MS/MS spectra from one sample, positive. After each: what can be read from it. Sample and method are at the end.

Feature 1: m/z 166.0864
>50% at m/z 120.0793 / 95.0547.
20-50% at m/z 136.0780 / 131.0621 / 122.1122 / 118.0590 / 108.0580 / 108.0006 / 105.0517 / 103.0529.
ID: Likely formula C9H11NO2 ([M+H]+, ion C9H12NO2+). Much of the strong signal is not assigned to this ion. Elutes at 231 s.

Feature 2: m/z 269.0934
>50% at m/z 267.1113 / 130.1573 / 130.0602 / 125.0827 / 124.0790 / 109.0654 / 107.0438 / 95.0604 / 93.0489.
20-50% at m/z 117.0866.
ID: No formula scored well. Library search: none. Elutes at 250 s.

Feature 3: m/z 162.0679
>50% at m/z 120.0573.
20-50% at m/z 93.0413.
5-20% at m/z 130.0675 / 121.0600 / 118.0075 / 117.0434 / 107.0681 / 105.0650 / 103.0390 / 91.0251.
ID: Best ion formula, uncertain: C8H8N3O+. This scan alone may not settle the call. Elutes at 252 s.

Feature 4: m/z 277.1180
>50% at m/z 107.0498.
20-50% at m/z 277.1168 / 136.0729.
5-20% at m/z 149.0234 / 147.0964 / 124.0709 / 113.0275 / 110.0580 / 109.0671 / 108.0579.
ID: Best ion formula, uncertain: C14H17N2O4+. Elutes at 260 s.
Peak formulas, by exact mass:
- 277.1168 = C14H17N2O4+ (precursor)
- 149.0234 = C8H5O3+
- 110.0580 = C6H8NO+
- 107.0498 = C7H7O+

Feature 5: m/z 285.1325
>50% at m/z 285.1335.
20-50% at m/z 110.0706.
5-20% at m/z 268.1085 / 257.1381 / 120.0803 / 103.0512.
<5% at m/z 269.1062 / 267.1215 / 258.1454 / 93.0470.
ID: Best ion formula, uncertain: C15H17N4O2+. Class: Carboxylic acids and derivatives. Elutes at 262 s.
Peak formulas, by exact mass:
- 285.1335 = C15H17N4O2+ (precursor)
- 268.1085 = C15H14N3O2+ loss of NH3
- 267.1215 = C15H15N4O+ loss of H2O
- 257.1381 = C14H17N4O+ loss of CO
- 120.0803 = C8H10N+
- 110.0706 = C5H8N3+
- 103.0512 = C3H7N2O2+
Candidates, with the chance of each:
- Phe-his, NC(Cc1ccccc1)C(=O)NC(Cc1cnc[nH]1)C(=O)O as [M+H-H2O]+ 30%
- CYCLO(-HIS-PHE), O=C1NC(Cc2cnc[nH]2)C(=O)NC1Cc1ccccc1 as [M+H]+ 30%
- none of these 40%

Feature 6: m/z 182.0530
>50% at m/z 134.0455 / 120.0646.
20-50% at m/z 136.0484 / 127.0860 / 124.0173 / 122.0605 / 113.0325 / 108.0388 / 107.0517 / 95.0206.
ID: Small ions: 113.0325 C4H5N2O2+. No formula scored well. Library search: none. Elutes at 263 s.

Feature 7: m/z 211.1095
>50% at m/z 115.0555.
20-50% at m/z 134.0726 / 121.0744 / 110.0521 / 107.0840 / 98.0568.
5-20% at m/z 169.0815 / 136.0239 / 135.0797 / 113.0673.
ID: Ranked ion formulas (unconfirmed): C15H15O+ (28% of fragment height). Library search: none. Elutes at 266 s.

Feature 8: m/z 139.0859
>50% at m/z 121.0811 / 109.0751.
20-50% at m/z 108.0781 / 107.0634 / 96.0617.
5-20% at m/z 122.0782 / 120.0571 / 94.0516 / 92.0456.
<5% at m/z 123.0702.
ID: Ion formula C7H11N2O+; adduct and structure open. This scan alone may not settle the call. Much of the strong signal is not assigned to this ion. Elutes at 269 s.

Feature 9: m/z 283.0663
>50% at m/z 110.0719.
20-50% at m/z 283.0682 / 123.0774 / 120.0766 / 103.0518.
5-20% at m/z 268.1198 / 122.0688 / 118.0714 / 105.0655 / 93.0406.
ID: Best ion formula, uncertain: C11H15N4OS2+. This scan alone may not settle the call. Elutes at 274 s.
Peak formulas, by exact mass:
- 283.0682 = C11H15N4OS2+ (precursor)
- 122.0688 = C6H8N3+
Candidates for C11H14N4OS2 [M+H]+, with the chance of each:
- Cc1ncc(Cn2c(C)c(CO)sc2=S)c(N)n1 (in silico) 13%
- none of these 87%

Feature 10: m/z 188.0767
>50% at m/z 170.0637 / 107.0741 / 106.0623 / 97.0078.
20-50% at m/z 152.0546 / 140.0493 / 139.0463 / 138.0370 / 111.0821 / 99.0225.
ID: Mass differences fit H2O to 170.0637, 2 H2O to 152.0546. No formula scored well. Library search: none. Elutes at 277 s.

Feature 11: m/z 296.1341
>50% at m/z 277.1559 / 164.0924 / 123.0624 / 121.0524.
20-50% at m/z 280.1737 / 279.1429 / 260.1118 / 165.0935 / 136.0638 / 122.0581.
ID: Mass differences fit 2 H2O to 260.1118, C5H8O4 to 164.0924. No formula scored well. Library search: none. Elutes at 282 s.

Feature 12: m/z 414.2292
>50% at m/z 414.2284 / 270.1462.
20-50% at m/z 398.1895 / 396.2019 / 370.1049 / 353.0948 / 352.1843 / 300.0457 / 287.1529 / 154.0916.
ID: No formula scored well. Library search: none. Elutes at 283 s.

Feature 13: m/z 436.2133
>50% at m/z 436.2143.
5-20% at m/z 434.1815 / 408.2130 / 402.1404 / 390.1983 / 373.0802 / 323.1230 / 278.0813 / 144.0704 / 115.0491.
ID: Mass differences fit CO to 408.2130. No formula scored well. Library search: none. Elutes at 284 s.

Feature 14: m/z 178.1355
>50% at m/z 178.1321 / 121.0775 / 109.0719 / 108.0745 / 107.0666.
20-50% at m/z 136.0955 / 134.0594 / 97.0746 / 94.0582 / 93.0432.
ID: No formula scored well. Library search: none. Elutes at 286 s.

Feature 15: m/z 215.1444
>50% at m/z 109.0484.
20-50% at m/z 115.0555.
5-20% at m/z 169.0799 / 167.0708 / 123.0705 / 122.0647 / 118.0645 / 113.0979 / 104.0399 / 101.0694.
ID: No formula scored well. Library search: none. Elutes at 287 s.

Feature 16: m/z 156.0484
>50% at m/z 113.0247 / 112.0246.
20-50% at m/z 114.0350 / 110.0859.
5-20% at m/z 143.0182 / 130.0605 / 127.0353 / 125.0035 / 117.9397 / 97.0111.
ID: Best ion formula, uncertain: C7H10NOS+. Much of the strong signal is not assigned to this ion. Elutes at 293 s.

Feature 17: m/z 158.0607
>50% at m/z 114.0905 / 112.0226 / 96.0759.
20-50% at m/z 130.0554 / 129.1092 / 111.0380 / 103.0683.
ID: Best ion formula, uncertain: C10H8NO+. Another ion of the same compound would help confirm this. Much of the strong signal is not assigned to this ion. Elutes at 300 s.

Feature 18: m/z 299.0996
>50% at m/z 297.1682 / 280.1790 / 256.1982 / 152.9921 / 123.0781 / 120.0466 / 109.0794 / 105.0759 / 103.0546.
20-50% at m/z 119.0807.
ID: No formula scored well. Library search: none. Elutes at 307 s.

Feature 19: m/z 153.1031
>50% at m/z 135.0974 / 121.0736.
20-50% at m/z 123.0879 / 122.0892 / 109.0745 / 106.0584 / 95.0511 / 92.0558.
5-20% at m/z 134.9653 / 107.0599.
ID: Best ion formula, uncertain: C8H13N2O+. This scan alone may not settle the call. Much of the strong signal is not assigned to this ion. Elutes at 309 s.

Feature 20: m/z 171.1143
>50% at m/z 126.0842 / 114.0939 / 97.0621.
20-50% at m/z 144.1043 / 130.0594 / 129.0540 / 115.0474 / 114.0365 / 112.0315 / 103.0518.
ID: Best ion formula, uncertain: C8H15N2O2+. Another ion of the same compound would help confirm this. Much of the strong signal is not assigned to this ion. Elutes at 311 s.

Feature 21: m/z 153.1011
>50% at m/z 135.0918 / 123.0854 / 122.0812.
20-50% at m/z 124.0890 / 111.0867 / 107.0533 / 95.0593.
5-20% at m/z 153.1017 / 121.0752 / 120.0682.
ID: Ion formula C8H13N2O+; adduct and structure open. This scan alone may not settle the call. Elutes at 312 s.

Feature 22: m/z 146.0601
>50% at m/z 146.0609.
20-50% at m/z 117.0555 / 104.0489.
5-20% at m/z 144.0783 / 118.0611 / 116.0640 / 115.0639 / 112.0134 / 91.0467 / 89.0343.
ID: Ion formula C9H8NO+; adduct and structure open. Elutes at 315 s.

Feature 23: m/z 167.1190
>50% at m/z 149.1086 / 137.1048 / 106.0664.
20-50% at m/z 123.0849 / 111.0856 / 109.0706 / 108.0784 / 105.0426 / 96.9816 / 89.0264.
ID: Mass differences fit H2O to 149.1086. No formula scored well. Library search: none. Elutes at 319 s.

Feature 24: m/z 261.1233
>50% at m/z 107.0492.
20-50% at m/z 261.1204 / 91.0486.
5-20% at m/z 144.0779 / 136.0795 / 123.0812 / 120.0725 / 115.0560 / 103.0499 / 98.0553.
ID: [M+H]+ of C14H16N2O3; a weak lead is cyclo(tyrosyl-prolyl), O=C1NC(Cc2ccc(O)cc2)C(=O)N2CCCC12 or something close to it. Elutes at 320 s.
Peak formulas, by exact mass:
- 261.1204 = C14H17N2O3+ (precursor)
- 123.0812 = C8H11O+
- 107.0492 = C7H7O+
- 103.0499 = C3H7N2O2+
- 91.0486 = C2H7N2O2+
Candidates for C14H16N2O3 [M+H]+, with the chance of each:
- cyclo(tyrosyl-prolyl), O=C1NC(Cc2ccc(O)cc2)C(=O)N2CCCC12 70%
- O=C1NC2CCCN(C2=O)C1Cc1ccc(O)cc1 4%
- none of these 26%

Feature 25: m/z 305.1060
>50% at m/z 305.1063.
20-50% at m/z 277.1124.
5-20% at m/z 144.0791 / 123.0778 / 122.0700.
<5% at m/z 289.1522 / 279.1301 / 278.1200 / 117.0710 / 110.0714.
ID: Ranked ion formulas (unconfirmed): C14H17N4O2S+ (76% of fragment height). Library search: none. Elutes at 323 s.

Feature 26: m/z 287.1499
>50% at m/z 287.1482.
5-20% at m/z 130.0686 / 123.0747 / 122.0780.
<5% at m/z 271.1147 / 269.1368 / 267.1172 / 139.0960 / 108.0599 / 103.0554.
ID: Mass differences fit H2O to 269.1368. No formula scored well. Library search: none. Elutes at 324 s.

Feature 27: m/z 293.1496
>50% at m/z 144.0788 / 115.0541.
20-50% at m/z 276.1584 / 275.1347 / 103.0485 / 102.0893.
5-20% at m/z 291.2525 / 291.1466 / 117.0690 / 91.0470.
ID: Ranked ion formulas (unconfirmed): C15H21N2O4+ (66% of fragment height). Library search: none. Elutes at 325 s.

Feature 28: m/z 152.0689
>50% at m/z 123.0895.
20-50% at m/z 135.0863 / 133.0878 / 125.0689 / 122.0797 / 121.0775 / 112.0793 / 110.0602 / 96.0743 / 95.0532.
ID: Best ion formula, uncertain: C8H10NO2+. This scan alone may not settle the call. Much of the strong signal is not assigned to this ion. Elutes at 328 s.

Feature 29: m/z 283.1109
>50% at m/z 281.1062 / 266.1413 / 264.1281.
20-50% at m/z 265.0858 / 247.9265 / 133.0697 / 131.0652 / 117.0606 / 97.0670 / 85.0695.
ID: No formula scored well. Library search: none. Elutes at 333 s.

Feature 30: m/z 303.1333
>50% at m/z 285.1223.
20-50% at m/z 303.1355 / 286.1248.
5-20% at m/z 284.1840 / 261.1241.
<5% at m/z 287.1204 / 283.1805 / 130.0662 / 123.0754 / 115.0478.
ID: Likely formula C16H18N2O4 ([M+H]+, ion C16H19N2O4+). This scan alone may not settle the call. Elutes at 341 s.
Peak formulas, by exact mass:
- 303.1355 = C16H19N2O4+ (precursor)
- 285.1223 = C16H17N2O3+ loss of H2O
- 261.1241 = C14H17N2O3+ loss of C2H2O
- 123.0754 = C3H11N2O3+
- 115.0478 = C4H7N2O2+

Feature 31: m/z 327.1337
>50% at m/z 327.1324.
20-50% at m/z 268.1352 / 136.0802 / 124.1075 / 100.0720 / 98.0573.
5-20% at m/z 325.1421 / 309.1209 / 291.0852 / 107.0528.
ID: Mass differences fit H2O to 309.1209. No formula scored well. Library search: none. Elutes at 349 s.

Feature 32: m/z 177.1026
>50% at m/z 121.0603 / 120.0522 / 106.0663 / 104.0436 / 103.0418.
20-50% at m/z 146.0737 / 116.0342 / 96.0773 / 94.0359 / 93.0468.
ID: Ion formula C10H13N2O+; adduct and structure open. This scan alone may not settle the call. Much of the strong signal is not assigned to this ion. Elutes at 357 s.

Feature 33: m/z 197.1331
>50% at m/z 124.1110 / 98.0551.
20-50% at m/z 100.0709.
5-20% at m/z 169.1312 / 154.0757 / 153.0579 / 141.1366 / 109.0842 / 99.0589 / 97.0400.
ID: No formula scored well. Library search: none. Elutes at 359 s.

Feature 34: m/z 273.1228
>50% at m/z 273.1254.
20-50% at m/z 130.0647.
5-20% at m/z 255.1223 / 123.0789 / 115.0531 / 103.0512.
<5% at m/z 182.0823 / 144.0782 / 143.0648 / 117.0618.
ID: Best ion formula, uncertain: C15H17N2O3+. This scan alone may not settle the call. Elutes at 369 s.
Peak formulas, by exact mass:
- 130.0647 = C9H8N+
- 123.0789 = C8H11O+
- 115.0531 = C9H7+
- 103.0512 = C3H7N2O2+

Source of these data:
Organism: Bacillus
MS platform: micrOTOF-Q II
Study design: Marine bacteria isolates were grown in A1 liquid medium and extracted with ethyl acetate for molecular networking. Isolates are annotated with insecticidal and cytotoxic activity and origin.
This injection: medium: A1 liquid medium; setting: marine, Antarctica; material: bacterial culture extract; insecticidal activity class: C; extract: ethyl acetate; method: C18 reverse phase, ESI positive, micrOTOF-Q II
Study: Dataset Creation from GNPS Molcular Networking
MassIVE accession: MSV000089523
